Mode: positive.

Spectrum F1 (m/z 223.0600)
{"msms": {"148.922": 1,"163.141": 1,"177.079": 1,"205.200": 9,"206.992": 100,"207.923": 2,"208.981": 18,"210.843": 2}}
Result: Likely siloxane background ion. A better scan would help confirm this. Confidence 0.93. Eluted at 5.0 min.

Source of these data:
MS platform: LTQ Velos ETD
Method: LC-MS/MS lipidomics, positive mode
Run type: blank
Data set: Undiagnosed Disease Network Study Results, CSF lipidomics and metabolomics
